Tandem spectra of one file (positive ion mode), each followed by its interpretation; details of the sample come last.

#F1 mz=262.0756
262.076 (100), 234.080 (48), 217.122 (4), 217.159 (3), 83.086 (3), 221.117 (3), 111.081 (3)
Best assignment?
Losses from the precursor: CO to 234.080. Small ions: 111.081 C7H11O+. No formula scored well. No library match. Eluted at 6.9 min.

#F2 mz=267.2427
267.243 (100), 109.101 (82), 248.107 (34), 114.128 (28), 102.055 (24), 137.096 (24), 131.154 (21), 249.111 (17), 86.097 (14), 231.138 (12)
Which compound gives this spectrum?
Small ions: 137.096 C9H13O+, 131.154 C7H19N2+, 114.128 C7H16N+, 109.101 C8H13+, 86.097 C5H12N+. No formula scored well. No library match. Eluted at 6.3 min.

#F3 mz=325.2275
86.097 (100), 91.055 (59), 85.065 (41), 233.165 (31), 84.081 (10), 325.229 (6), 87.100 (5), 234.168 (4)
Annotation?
[M]+ of C21H29N2O, probably Denatonium, CC[N+](CC)(CC(=O)Nc1c(C)cccc1C)Cc1ccccc1. Class: Carboxylic acids and derivatives. (p = 0.88). Eluted at 6.8 min.
Peak formulas, by exact mass: 325.229 C21H29N2O+ precursor | 233.165 C14H21N2O+ loss of C7H8 | 91.055 C7H7+ benzyl/tropylium | 86.097 C5H12N+ | 85.065 C5H9O+ | 84.081 C5H10N+
Chance of each structure for C21H29N2O [M]+: 0.88 Denatonium, CC[N+](CC)(CC(=O)Nc1c(C)cccc1C)Cc1ccccc1 | 0.12 none of these

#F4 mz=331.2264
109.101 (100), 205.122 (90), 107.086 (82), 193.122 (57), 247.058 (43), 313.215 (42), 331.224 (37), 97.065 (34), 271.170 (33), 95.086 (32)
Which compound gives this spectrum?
C21H31O3+; most likely C21H30O3 as [M+H]+. No structure assigned. (p = 0.90). Eluted at 7.3 min.
Peak formulas, by exact mass: 331.224 C21H31O3+ precursor | 271.170 C18H23O2+ loss of C3H8O | 205.122 C13H17O2+ | 193.122 C12H17O2+ | 109.101 C8H13+ | 107.086 C8H11+ | 97.065 C6H9O+ | 95.086 C7H11+

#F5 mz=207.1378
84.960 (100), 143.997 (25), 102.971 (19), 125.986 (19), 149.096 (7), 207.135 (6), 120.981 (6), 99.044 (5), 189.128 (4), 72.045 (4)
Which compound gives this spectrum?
Ion formula probably C13H19O2+. Another ion of the same compound would help confirm this. Some main peaks are unassigned, so the spectrum may be mixed. Eluted at 6.3 min.

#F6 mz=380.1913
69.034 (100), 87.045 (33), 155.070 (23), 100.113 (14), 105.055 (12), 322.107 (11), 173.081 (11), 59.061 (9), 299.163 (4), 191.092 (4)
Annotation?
[M+NH4]+ of C16H26O9, probably CC(O)CC(=O)OC(C)CC(=O)OC(C)CC(=O)OC(C)CC(=O)O. Class: Carboxylic acids and derivatives. (p = 0.74). Eluted at 6.9 min.
Peak formulas, by exact mass: 191.092 C8H15O5+ | 173.081 C8H13O4+ | 155.070 C8H11O3+ | 105.055 C4H9O3+ | 87.045 C4H7O2+ | 69.034 C4H5O+
Chance of each structure for C16H26O9 [M+NH4]+: 0.74 CC(O)CC(=O)OC(C)CC(=O)OC(C)CC(=O)OC(C)CC(=O)O | 0.26 none of these

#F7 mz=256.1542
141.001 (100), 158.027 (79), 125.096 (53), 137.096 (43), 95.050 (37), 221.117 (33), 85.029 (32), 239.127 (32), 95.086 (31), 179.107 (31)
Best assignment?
C13H22NO4+; most likely C13H18O4 as [M+NH4]+. No structure assigned. (p = 0.93). Eluted at 6.9 min.
Peak formulas, by exact mass: 239.127 C13H19O4+ loss of NH3 | 221.117 C13H17O3+ loss of H2O + NH3 | 179.107 C11H15O2+ loss of C2H7NO2 | 137.096 C9H13O+ | 125.096 C8H13O+ | 95.086 C7H11+ | 95.050 C6H7O+ | 85.029 C4H5O2+

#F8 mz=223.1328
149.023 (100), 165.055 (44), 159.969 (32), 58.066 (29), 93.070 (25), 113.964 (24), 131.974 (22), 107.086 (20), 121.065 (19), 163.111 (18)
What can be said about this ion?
C13H19O3+; most likely C13H18O3 as [M+H]+. No structure assigned. Eluted at 6.8 min.

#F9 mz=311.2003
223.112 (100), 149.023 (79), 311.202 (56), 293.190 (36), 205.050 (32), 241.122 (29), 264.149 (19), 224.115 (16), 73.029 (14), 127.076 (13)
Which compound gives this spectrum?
C21H27O2+; most likely C21H26O2 as [M+H]+. No structure assigned. (p = 0.86). Eluted at 6.2 min.
Peak formulas, by exact mass: 311.202 C21H27O2+ precursor | 293.190 C21H25O+ loss of H2O | 241.122 C16H17O2+ loss of C5H10 | 223.112 C16H15O+ loss of C5H12O | 127.076 C7H11O2+ | 73.029 C3H5O2+
Chance of each structure for C21H26O2 [M+H]+: 0.25 Cannabinol, CCCCCc1cc(O)c2c(c1)OC(C)(C)c1ccc(C)cc1-2 | 0.75 none of these

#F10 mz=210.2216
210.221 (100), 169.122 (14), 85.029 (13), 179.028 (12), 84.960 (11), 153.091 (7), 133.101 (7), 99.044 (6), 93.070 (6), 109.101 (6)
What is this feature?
Ion formula probably C14H28N+. Another ion of the same compound would help confirm this. Eluted at 6.0 min.

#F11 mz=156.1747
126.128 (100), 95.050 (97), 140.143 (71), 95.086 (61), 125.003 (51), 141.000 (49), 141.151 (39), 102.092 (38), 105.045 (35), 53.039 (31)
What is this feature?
Ion formula probably C10H22N+. Some main peaks are unassigned, so the spectrum may be mixed. Eluted at 7.0 min.

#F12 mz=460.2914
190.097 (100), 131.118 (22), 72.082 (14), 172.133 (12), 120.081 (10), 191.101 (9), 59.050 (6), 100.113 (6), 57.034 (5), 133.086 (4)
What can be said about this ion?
Small ions: 172.133 C9H18NO2+, 131.118 C6H15N2O+, 120.081 C8H10N+, 100.113 C6H14N+. Ranked ion formulas (unconfirmed): C24H38N5O4+ 0.14. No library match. Eluted at 6.5 min.

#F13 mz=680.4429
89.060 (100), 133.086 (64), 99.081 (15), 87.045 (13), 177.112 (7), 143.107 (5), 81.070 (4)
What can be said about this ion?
C30H66NO15+; most likely C30H62O15 as [M+NH4]+. No structure assigned. Class: Organooxygen compounds. (p = 0.86). Eluted at 6.1 min.
Peak formulas, by exact mass: 177.112 C8H17O4+ | 143.107 C8H15O2+ | 133.086 C6H13O3+ | 99.081 C6H11O+ | 89.060 C4H9O2+ | 87.045 C4H7O2+ | 81.070 C6H9+
Chance of each structure for C30H62O15 [M+NH4]+: 0.43 CCOCCOCCOCCOCCOCCOCCOCCOCCOCCOCCOCCOCCOCCOCCO | 0.17 OCCOCCOCCOCCOCCOCCOCCCCOCCOCCOCCOCCOCCOCCOCCO | 0.40 none of these

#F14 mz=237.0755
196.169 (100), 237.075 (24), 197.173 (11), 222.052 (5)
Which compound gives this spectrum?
Ion formula probably C12H13O5+. This spectrum alone may not be enough to confirm it. Some main peaks are unassigned, so the spectrum may be mixed. Eluted at 7.2 min.

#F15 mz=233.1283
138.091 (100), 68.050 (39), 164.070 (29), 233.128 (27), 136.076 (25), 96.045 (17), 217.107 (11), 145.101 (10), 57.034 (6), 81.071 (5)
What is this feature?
C13H17N2O2+; most likely C13H16N2O2 as [M+H]+. No structure assigned. (p = 0.84). Eluted at 7.3 min.
Peak formulas, by exact mass: 233.128 C13H17N2O2+ precursor | 164.070 C9H10NO2+ loss of C4H7N | 145.101 C11H13+ loss of C2H4N2O2 | 138.091 C8H12NO+ loss of C5H5NO | 136.076 C8H10NO+ loss of C5H7NO | 96.045 C5H6NO+ | 81.071 C6H9+ | 68.050 C4H6N+ | 57.034 C3H5O+

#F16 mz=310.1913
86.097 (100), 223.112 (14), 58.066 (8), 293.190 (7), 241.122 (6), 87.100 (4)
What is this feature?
[M+H]+ of C19H23N3O, probably Benzydamine, CN(C)CCCOc1nn(Cc2ccccc2)c2ccccc12. Class: Benzopyrazoles. (p = 0.89). Eluted at 7.2 min.
Peak formulas, by exact mass: 223.112 C16H15O+ loss of C3H9N3 | 86.097 C5H12N+ (*CCCN(C)C) | 58.066 C3H8N+ dimethyliminium
Chance of each structure for C19H23N3O [M+H]+: 0.89 Benzydamine, CN(C)CCCOc1nn(Cc2ccccc2)c2ccccc12 | 0.11 none of these

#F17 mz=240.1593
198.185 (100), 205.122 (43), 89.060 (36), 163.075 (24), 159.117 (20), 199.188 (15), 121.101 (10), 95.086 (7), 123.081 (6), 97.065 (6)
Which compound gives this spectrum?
C13H22NO3+; most likely C13H18O3 as [M+NH4]+. No structure assigned. (p = 0.99). Eluted at 6.8 min.
Peak formulas, by exact mass: 205.122 C13H17O2+ loss of H2O + NH3 | 163.075 C10H11O2+ loss of C3H11NO | 159.117 C12H15+ loss of CH7NO3 | 123.081 C8H11O+ | 121.101 C9H13+ | 97.065 C6H9O+ | 95.086 C7H11+
Chance of each structure for C13H18O3 [M+NH4]+: 0.26 2-Hydroxyibuprofen, CC(C(=O)O)c1ccc(CC(C)(C)O)cc1 | 0.03 1-Hydroxyibuprofen, CC(C(=O)O)c1ccc(C(O)C(C)C)cc1 | 0.71 none of these

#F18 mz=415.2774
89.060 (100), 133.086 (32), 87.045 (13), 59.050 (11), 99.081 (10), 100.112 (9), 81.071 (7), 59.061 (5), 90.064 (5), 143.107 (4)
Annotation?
Small ions: 133.086 C6H13O3+, 100.112 C6H14N+, 99.081 C6H11O+. No formula scored well. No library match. Eluted at 6.5 min.

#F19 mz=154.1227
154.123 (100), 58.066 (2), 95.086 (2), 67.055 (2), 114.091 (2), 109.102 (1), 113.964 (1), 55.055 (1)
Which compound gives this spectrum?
C9H16NO+; most likely C9H15NO as [M+H]+. No structure assigned. A better scan would help confirm this. (p = 0.88). Eluted at 6.0 min.
Peak formulas, by exact mass: 154.123 C9H16NO+ precursor | 114.091 C6H12NO+ loss of C3H4 | 109.102 C8H13+ loss of CH3NO | 95.086 C7H11+ loss of C2H5NO | 67.055 C5H7+ loss of C4H9NO | 58.066 C3H8N+ loss of C6H8O | 55.055 C4H7+ loss of C5H9NO
Chance of each structure for C9H15NO [M+H]+: 0.38 Gabapentin-lactam, O=C1CC2(CCCCC2)CN1 | 0.62 none of these

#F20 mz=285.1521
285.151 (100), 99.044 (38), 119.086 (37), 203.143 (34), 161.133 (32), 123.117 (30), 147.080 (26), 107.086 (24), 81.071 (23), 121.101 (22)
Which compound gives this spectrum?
C15H25O3S+; most likely C15H24O3S as [M+H]+. No structure assigned. (p = 0.80). Eluted at 6.8 min.
Peak formulas, by exact mass: 285.151 C15H25O3S+ precursor | 203.143 C14H19O+ loss of CH6O2S | 161.133 C12H17+ | 147.080 C10H11O+ | 123.117 C9H15+ | 121.101 C9H13+ | 119.086 C9H11+ | 107.086 C8H11+ | 99.044 C5H7O2+ | 81.071 C6H9+

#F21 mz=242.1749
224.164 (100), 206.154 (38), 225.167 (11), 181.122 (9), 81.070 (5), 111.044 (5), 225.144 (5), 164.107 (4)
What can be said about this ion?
C13H24NO3+; most likely C13H23NO3 as [M+H]+. No structure assigned. (p = 0.89). Eluted at 7.5 min.
Peak formulas, by exact mass: 224.164 C13H22NO2+ loss of H2O | 206.154 C13H20NO+ loss of 2 H2O | 181.122 C11H17O2+ loss of C2H7NO | 164.107 C10H14NO+ loss of C3H10O2 | 111.044 C6H7O2+ | 81.070 C6H9+

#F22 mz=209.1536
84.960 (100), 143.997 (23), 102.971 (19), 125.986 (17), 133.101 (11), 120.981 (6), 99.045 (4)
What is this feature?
Ion formula C13H21O2+; adduct and structure open. A better scan would help confirm this. Some main peaks are unassigned, so the spectrum may be mixed. Eluted at 5.9 min.

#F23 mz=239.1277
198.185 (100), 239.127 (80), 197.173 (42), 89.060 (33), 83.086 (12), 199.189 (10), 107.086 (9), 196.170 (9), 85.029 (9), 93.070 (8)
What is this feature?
Ion formula probably C13H19O4+. Some main peaks are unassigned, so the spectrum may be mixed. Eluted at 6.6 min.

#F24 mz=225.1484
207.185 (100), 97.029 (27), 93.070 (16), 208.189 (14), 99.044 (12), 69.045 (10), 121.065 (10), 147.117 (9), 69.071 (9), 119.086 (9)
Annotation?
C13H21O3+; most likely C13H20O3 as [M+H]+. No structure assigned. Some main peaks are unassigned, so the spectrum may be mixed. Eluted at 6.4 min.

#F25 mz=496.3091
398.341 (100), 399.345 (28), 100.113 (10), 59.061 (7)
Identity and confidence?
Ion formula probably C27H46NO5S+. Class: Steroids and steroid derivatives. (p = 0.52). Eluted at 6.8 min.
Peak formulas, by exact mass: 398.341 C27H44NO+ loss of H2O4S | 100.113 C6H14N+

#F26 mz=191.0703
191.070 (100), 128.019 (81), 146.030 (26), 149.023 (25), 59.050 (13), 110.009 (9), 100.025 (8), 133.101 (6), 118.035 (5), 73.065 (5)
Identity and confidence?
Losses from the precursor: C3H6 to 149.023. No formula scored well. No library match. Eluted at 6.1 min.

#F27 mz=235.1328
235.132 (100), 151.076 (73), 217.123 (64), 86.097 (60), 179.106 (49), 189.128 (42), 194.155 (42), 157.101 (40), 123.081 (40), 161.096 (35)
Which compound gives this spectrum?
Losses from the precursor: H2O to 217.123, CH2O2 to 189.128. Small ions: 157.101 C12H13+, 151.076 C9H11O2+, 123.081 C8H11O+. No formula scored well. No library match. Eluted at 5.9 min.

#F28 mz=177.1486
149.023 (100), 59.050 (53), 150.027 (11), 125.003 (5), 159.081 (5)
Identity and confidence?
Ion formula probably C9H21O3+. This spectrum alone may not be enough to confirm it. Some main peaks are unassigned, so the spectrum may be mixed. Eluted at 6.2 min.

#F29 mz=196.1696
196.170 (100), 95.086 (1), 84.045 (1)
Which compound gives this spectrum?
Ion formula C12H22NO+; adduct and structure open. (p = 0.99). Eluted at 6.4 min.
Peak formulas, by exact mass: 196.170 C12H22NO+ precursor | 95.086 C7H11+ | 84.045 C4H6NO+

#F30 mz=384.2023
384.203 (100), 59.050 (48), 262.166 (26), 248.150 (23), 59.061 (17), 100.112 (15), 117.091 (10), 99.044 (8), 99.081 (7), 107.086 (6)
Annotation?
Small ions: 117.091 C6H13O2+, 107.086 C8H11+, 100.112 C6H14N+, 99.081 C6H11O+, 99.044 C5H7O2+. No formula scored well. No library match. Eluted at 7.4 min.

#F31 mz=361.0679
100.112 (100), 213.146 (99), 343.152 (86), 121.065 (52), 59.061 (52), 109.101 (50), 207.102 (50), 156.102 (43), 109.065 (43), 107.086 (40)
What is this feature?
C16H18KO7+; most likely C16H18O7 as [M+K]+. No structure assigned. Another ion of the same compound would help confirm this. (p = 0.77). Eluted at 7.3 min.
Peak formulas, by exact mass: 207.102 C12H15O3+ | 121.065 C8H9O+ | 109.101 C8H13+ | 109.065 C7H9O+ | 107.086 C8H11+

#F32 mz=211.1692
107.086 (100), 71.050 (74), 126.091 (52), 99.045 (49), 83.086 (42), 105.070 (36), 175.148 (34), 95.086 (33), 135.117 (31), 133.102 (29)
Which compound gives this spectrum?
C13H23O2+; most likely C13H22O2 as [M+H]+. No structure assigned. (p = 0.86). Eluted at 6.2 min.
Peak formulas, by exact mass: 175.148 C13H19+ loss of 2 H2O | 135.117 C10H15+ loss of C3H8O2 | 133.102 C10H13+ loss of C3H10O2 | 107.086 C8H11+ | 105.070 C8H9+ | 99.045 C5H7O2+ | 95.086 C7H11+ | 83.086 C6H11+ | 71.050 C4H7O+
Chance of each structure for C13H22O2 [M+H]+: 0.09 CC(=O)CCC=C(C)CCC(=O)C(C)C (in silico) | 0.07 C=C1CCC(O)C(C)(C)C1CCC(C)=O | 0.04 4-(4-hydroxy-2,6,6-trimethylcyclohexen-1-yl)butan-2-one, CC(=O)CCC1=C(C)CC(O)CC1(C)C | 0.80 none of these

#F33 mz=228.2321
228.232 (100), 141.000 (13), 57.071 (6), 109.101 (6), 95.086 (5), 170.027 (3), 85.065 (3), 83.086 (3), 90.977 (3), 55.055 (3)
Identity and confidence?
C14H30NO+; most likely C14H29NO as [M+H]+. No structure assigned. (p = 0.76). Eluted at 6.2 min.
Peak formulas, by exact mass: 228.232 C14H30NO+ precursor | 109.101 C8H13+ | 95.086 C7H11+ | 85.065 C5H9O+ | 83.086 C6H11+ | 57.071 C4H9+ | 55.055 C4H7+

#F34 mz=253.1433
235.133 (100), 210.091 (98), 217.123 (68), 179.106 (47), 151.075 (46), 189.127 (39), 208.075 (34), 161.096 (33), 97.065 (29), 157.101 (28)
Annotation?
C14H21O4+; most likely C14H20O4 as [M+H]+. No structure assigned. (p = 0.84). Eluted at 5.9 min.
Peak formulas, by exact mass: 235.133 C14H19O3+ loss of H2O | 217.123 C14H17O2+ loss of 2 H2O | 189.127 C13H17O+ loss of CH2O2 + H2O | 179.106 C11H15O2+ loss of C3H6O2 | 161.096 C11H13O+ loss of C3H8O3 | 157.101 C12H13+ loss of C2H8O4 | 151.075 C9H11O2+ | 97.065 C6H9O+
Chance of each structure for C14H20O4 [M+H]+: 0.07 CC1CCC2CC(=O)OC3OC4(C)CCC1C23O4 | 0.03 CC1CCC2CC(=O)OC2C2(C)C(=O)CCC12O | 0.90 none of these

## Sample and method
Source given for the study: Water
Method: in-house method, reversed-phase LC-HRMS
Material: river water passive sampler extract
